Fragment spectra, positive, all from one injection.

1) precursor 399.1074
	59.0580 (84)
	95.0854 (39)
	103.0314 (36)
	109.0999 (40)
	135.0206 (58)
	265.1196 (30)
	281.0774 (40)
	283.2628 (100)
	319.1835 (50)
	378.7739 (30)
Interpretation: By mass alone: 95.0854 C7H11+. Eluted at 24.9 min.

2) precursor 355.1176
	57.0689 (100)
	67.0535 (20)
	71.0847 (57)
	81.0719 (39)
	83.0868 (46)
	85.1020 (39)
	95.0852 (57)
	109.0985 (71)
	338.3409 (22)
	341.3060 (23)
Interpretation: Best ion formula, uncertain: C20H19O6+. Eluted at 25.0 min.

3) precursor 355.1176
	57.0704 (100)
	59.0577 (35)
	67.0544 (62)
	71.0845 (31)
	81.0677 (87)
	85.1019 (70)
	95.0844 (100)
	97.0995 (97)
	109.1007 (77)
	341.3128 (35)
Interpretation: Best ion formula, uncertain: C20H19O6+. Much of the strong signal is not assigned to this ion. Eluted at 24.4 min.

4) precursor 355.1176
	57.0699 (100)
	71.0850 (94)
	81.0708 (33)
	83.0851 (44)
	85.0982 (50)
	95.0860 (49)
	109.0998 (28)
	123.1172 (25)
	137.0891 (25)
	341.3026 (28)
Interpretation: Best ion formula, uncertain: C20H19O6+. Eluted at 24.3 min.

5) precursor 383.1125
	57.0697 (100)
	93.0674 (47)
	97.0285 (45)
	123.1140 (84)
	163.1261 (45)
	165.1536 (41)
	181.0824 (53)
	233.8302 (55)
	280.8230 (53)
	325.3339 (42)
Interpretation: Best ion formula, uncertain: C21H19O7+. Much of the strong signal is not assigned to this ion. Eluted at 24.8 min.

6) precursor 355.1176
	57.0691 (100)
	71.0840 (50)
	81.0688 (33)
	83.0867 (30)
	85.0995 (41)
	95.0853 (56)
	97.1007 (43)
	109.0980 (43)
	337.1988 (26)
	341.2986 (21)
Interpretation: Best ion formula, uncertain: C20H19O6+. Eluted at 24.1 min.

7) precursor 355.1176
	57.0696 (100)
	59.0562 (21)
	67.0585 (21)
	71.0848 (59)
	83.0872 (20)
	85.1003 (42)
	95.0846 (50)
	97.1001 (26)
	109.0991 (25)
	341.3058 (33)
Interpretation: Best ion formula, uncertain: C20H19O6+. Eluted at 25.1 min.

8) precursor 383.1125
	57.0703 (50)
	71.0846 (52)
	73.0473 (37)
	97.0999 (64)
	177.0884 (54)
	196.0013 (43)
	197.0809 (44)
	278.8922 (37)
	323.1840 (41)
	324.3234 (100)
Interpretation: By mass alone: 71.0846 C5H11+, 57.0703 C4H9+. Eluted at 25.0 min.

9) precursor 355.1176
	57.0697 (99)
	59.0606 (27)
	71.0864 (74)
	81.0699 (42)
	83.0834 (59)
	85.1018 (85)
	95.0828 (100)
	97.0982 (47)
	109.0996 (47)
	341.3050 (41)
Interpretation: By mass alone: 85.1018 C6H13+, 81.0699 C6H9+, 59.0606 C2H7N2+, 57.0697 C4H9+. Eluted at 24.7 min.

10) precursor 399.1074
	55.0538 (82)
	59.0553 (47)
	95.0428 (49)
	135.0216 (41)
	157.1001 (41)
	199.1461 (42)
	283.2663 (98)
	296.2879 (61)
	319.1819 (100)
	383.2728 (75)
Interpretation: By mass alone: 157.1001 C12H13+, 55.0538 C4H7+. Eluted at 24.3 min.

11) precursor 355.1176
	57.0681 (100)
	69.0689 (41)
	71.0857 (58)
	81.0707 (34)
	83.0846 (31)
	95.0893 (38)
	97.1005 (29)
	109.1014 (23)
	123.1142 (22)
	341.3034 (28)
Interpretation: Best ion formula, uncertain: C20H19O6+. This scan alone may not settle the call. Much of the strong signal is not assigned to this ion. Eluted at 25.1 min.

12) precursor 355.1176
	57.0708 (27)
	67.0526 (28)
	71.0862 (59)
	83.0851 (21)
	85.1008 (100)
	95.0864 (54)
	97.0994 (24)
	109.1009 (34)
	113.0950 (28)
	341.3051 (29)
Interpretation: Best ion formula, uncertain: C20H19O6+. Eluted at 24.2 min.

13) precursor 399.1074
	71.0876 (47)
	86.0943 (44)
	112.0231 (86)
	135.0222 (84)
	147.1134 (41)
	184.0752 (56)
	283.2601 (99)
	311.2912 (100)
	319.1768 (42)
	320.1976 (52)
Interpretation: Not annotated. Eluted at 24.5 min.

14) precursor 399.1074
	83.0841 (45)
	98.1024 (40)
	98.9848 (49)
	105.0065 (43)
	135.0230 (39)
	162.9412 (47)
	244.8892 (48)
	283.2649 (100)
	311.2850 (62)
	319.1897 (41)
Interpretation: No annotation. Eluted at 24.9 min.

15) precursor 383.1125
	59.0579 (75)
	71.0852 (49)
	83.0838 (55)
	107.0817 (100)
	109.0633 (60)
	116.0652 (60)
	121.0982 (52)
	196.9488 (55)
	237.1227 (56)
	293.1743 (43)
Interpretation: By mass alone: 71.0852 C5H11+. Eluted at 24.3 min.

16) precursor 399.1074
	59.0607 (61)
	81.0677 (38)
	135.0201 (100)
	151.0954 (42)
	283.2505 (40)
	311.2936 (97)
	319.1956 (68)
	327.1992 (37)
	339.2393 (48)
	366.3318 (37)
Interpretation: By mass alone: 59.0607 C2H7N2+. Eluted at 24.4 min.

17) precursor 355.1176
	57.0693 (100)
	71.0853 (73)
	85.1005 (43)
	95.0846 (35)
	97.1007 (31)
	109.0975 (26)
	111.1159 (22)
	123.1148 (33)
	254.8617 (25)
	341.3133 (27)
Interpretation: Best ion formula, uncertain: C20H19O6+. Eluted at 24.3 min.

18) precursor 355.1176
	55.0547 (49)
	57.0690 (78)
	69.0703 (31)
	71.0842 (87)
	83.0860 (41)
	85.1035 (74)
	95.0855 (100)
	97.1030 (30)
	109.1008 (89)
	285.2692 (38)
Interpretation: Best ion formula, uncertain: C20H19O6+. Much of the strong signal is not assigned to this ion. Eluted at 24.9 min.

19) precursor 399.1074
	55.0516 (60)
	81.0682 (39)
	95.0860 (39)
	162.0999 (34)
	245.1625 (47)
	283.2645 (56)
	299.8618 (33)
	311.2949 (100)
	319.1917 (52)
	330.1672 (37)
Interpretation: By mass alone: 95.0860 C7H11+. Eluted at 24.4 min.

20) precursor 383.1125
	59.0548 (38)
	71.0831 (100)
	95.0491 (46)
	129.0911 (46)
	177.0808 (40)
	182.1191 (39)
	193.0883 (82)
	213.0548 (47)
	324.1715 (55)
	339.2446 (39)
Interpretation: By mass alone: 129.0911 C7H13O2+, 95.0491 C6H7O+. Eluted at 24.9 min.

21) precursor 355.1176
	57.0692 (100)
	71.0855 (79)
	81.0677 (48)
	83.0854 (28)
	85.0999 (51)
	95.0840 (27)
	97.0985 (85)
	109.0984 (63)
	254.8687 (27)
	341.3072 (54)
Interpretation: Best ion formula, uncertain: C20H19O6+. This scan alone may not settle the call. Much of the strong signal is not assigned to this ion. Eluted at 24.5 min.

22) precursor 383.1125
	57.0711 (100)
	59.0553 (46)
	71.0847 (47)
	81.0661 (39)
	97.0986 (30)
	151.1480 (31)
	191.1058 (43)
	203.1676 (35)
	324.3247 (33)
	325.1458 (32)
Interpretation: By mass alone: 151.1480 C11H19+, 71.0847 C5H11+. Eluted at 24.6 min.

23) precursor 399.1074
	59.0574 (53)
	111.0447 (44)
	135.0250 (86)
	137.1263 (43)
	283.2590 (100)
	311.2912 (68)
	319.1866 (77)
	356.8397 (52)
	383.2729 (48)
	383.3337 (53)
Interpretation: By mass alone: 111.0447 C6H7O2+. Eluted at 24.2 min.

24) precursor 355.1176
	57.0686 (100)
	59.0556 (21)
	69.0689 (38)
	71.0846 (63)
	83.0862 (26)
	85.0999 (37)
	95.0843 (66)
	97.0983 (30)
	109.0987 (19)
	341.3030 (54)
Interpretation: Best ion formula, uncertain: C20H19O6+. This scan alone may not settle the call. Eluted at 24.5 min.

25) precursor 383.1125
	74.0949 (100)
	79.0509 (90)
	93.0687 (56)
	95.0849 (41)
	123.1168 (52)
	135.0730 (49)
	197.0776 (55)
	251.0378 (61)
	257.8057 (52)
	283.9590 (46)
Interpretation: Best ion formula, uncertain: C21H19O7+. Much of the strong signal is not assigned to this ion. Eluted at 24.2 min.

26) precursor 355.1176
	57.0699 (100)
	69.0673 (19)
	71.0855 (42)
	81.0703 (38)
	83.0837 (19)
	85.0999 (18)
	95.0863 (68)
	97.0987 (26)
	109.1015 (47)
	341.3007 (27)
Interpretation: Best ion formula, uncertain: C20H19O6+. Eluted at 24.8 min.
Fragment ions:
57.0699 C4H9+
71.0855 C5H11+
81.0703 C6H9+
109.1015 C8H13+

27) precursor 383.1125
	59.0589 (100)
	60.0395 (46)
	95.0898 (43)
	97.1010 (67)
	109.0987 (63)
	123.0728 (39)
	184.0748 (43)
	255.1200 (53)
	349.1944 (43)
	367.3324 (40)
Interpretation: By mass alone: 97.1010 C7H13+. Eluted at 25.2 min.

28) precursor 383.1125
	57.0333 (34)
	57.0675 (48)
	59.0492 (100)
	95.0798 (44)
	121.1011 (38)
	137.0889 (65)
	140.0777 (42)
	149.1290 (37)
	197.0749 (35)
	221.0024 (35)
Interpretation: By mass alone: 121.1011 C9H13+, 59.0492 C3H7O+, 57.0333 C3H5O+. Eluted at 25.0 min.

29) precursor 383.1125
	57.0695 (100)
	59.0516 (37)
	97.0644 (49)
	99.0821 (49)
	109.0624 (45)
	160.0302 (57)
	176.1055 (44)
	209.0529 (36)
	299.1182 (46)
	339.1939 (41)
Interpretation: By mass alone: 57.0695 C4H9+. Eluted at 24.3 min.

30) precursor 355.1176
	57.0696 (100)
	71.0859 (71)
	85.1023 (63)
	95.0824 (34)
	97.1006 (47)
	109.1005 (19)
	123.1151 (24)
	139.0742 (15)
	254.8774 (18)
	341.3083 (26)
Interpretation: Best ion formula, uncertain: C20H19O6+. Eluted at 24.8 min.

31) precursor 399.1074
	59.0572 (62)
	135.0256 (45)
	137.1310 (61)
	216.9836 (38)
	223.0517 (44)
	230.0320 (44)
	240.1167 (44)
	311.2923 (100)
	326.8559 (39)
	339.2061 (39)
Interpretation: Unknown. Eluted at 25.1 min.

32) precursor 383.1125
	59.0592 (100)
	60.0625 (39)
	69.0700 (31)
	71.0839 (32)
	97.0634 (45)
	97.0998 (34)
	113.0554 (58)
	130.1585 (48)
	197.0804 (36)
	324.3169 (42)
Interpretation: By mass alone: 130.1585 C8H20N+, 69.0700 C5H9+, 59.0592 C2H7N2+. Eluted at 24.9 min.

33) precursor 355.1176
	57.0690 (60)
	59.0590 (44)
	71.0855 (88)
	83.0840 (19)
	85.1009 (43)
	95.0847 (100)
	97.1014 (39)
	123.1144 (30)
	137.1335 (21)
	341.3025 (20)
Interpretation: Best ion formula, uncertain: C20H19O6+. Eluted at 24.7 min.

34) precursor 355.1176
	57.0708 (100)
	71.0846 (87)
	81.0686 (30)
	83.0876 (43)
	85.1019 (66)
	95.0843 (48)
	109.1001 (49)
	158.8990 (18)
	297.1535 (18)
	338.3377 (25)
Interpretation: Best ion formula, uncertain: C20H19O6+. This scan alone may not settle the call. Eluted at 24.6 min.

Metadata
Organism or sample type: Homo sapiens
Instrument: 6520 Quadrupole Time-of-Flight LC/MS
Study design: In vitro metabolism of curcumin by human liver microsomes, analysed by LC-MS to detect curcumin metabolites.
Preparation in this study: Curcumin incubated with human liver microsomes in vitro; analysed by LC-QTOF MS on an Agilent 6520.
Setting: in vitro incubation
Material: human liver microsomes
Treatment: curcumin
Data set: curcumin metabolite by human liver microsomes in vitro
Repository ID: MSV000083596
